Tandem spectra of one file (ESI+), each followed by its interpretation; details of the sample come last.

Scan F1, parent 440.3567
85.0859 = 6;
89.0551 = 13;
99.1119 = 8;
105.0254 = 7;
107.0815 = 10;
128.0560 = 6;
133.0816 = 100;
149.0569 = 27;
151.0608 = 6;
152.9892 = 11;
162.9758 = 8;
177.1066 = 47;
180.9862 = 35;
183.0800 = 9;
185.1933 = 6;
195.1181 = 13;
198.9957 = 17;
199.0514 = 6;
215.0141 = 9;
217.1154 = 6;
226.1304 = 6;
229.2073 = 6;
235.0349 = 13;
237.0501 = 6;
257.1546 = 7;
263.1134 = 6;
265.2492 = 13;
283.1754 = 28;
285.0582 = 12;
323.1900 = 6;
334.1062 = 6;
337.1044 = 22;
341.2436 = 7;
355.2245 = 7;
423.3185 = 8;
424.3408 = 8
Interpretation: Best ion formula, uncertain: C22H50NO7+. Some main peaks are unassigned, so the spectrum may be mixed. Observed at 389 s.

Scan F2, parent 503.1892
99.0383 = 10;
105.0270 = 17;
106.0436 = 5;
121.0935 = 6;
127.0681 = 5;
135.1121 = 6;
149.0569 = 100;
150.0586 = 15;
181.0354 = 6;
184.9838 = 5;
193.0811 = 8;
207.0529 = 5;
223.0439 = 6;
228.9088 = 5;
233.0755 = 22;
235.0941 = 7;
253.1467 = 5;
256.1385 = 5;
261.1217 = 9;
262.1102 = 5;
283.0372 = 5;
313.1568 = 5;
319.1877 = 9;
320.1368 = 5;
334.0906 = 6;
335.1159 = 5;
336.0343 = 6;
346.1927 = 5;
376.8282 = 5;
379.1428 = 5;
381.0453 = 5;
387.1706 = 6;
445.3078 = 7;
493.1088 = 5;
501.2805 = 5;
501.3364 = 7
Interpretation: Best ion formula, uncertain: C26H31O10+. This scan alone may not settle the call. Some main peaks are unassigned, so the spectrum may be mixed. Observed at 392 s.

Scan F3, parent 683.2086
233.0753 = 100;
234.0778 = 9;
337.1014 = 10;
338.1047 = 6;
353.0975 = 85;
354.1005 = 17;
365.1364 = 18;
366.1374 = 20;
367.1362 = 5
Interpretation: Ion C36H36NaO12+, likely [2M+Na]+ of C18H18O6; structure open. Another ion of the same compound would help confirm this. Observed at 393 s.
Annotated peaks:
353.0975 = C18H18NaO6+

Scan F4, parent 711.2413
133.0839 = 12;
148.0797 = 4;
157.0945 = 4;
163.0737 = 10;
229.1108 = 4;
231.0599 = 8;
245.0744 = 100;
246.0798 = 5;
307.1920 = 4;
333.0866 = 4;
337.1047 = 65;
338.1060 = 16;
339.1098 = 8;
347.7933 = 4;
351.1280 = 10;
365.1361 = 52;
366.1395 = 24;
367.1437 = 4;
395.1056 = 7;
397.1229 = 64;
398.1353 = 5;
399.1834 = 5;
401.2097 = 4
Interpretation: Best ion formula, uncertain: C38H40NaO12+. This scan alone may not settle the call. Observed at 399 s.
Annotated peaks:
333.0866 = C22H14NaO2+
351.1280 = C14H23O10+
397.1229 = C20H22NaO7+

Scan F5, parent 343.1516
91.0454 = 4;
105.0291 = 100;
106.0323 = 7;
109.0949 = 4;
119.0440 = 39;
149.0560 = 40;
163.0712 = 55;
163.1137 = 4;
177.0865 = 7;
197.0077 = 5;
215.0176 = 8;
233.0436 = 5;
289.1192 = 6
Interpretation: Ion formula C20H23O5+; adduct and structure open. Some main peaks are unassigned, so the spectrum may be mixed. Observed at 400 s.

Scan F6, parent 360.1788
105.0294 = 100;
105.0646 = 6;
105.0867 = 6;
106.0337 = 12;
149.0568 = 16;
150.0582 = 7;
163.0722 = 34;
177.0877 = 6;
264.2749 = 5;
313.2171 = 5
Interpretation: Ion formula C20H26NO5+; adduct and structure open. Some main peaks are unassigned, so the spectrum may be mixed. Observed at 400 s.

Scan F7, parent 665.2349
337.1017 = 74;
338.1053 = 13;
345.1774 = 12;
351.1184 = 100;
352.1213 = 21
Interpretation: Formula candidates: C25H42N2NaO17+ (100% of fragment height). Observed at 401 s.

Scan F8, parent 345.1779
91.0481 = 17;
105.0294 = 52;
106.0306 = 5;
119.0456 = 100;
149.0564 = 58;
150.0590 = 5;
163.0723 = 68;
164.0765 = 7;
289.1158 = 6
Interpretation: Best ion formula, uncertain: C15H31NaO5P+. Another ion of the same compound would help confirm this. Observed at 401 s.
Annotated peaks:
289.1158 = C11H23NaO5P+ (loss of C4H8)

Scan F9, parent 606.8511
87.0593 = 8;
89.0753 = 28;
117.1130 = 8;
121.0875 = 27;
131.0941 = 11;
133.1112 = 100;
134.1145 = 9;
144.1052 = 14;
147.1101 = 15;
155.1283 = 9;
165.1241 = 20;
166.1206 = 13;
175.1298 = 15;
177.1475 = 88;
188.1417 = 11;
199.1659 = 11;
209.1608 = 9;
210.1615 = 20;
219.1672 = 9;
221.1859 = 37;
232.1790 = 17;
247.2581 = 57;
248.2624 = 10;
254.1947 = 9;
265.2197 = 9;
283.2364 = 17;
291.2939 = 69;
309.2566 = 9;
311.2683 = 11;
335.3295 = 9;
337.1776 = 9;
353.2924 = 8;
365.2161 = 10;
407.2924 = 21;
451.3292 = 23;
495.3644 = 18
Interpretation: Small ions: 155.1283 C7H15N4+, 117.1130 C4H13N4+. Observed at 407 s.

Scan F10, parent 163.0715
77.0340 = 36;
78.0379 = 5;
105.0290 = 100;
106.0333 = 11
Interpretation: Formula candidates: C5H11N2O4+ (63% of fragment height). Observed at 412 s.

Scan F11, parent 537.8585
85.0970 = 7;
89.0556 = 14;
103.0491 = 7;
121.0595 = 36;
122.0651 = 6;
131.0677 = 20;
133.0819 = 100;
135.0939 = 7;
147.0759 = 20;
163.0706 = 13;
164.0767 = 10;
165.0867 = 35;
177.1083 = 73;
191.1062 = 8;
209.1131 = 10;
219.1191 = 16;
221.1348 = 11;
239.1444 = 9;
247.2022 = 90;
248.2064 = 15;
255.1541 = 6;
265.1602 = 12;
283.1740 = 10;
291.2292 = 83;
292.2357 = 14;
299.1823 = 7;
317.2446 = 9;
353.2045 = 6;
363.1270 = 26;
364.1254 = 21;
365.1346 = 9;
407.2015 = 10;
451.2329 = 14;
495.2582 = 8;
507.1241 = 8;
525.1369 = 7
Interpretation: Small ions: 147.0759 C5H11N2O3+, 103.0491 C3H7N2O2+. Observed at 421 s.

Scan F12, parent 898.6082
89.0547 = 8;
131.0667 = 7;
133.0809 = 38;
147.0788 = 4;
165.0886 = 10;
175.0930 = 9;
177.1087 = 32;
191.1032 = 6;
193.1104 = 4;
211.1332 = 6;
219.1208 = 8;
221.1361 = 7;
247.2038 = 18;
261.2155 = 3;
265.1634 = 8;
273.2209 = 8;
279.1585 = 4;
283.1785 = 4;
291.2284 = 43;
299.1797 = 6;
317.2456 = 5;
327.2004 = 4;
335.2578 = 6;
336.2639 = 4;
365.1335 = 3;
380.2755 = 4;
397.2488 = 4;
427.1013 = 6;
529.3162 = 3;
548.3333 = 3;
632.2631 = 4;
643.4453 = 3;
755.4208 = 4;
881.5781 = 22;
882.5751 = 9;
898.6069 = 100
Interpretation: Best ion formula, uncertain: C45H88NO16+. This scan alone may not settle the call. Observed at 425 s.

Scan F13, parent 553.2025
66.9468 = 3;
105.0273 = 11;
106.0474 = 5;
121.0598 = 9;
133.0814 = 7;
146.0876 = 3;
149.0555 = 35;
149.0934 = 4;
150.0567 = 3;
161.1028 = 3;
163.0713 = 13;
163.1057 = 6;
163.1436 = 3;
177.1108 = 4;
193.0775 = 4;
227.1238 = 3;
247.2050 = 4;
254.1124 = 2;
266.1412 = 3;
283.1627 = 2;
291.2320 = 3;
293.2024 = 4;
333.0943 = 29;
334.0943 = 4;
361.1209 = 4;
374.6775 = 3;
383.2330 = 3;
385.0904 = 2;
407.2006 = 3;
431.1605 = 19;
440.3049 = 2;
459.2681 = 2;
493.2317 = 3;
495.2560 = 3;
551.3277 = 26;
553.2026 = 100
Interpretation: Best ion formula, uncertain: C28H34NaO10+. This scan alone may not settle the call. Observed at 426 s.

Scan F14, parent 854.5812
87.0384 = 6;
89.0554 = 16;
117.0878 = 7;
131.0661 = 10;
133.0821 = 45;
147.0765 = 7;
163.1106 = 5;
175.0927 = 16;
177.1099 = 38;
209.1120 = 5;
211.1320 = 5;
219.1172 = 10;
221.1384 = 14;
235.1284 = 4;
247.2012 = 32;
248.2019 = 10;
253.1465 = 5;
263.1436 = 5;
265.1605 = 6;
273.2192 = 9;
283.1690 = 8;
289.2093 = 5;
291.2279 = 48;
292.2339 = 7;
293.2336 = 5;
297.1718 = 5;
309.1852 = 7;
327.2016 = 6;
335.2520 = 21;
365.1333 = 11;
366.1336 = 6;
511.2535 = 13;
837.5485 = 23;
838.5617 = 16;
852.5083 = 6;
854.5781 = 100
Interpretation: Best ion formula, uncertain: C43H84NO15+. This scan alone may not settle the call. Some main peaks are unassigned, so the spectrum may be mixed. Observed at 426 s.

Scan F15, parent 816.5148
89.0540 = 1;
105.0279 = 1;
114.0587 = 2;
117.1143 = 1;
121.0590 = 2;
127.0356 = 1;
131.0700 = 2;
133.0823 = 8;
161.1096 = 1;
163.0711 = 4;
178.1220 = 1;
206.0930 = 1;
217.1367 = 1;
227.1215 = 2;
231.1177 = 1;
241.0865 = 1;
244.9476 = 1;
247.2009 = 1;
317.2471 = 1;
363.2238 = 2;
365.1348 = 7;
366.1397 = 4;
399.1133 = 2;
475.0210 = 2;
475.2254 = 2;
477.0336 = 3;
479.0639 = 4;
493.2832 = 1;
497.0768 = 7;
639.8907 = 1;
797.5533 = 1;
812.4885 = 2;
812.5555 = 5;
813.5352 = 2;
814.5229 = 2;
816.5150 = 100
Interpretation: Best ion formula, uncertain: C46H75NO9P+. This scan alone may not settle the call. Observed at 429 s.

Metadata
Organism or sample type: Homo sapiens
Acquired on: maXis
Study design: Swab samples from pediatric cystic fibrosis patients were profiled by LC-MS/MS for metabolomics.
Clinical group: pediatric cystic fibrosis
Method: maXis LC-MS/MS
Title: Pediatric CF samples
Accession: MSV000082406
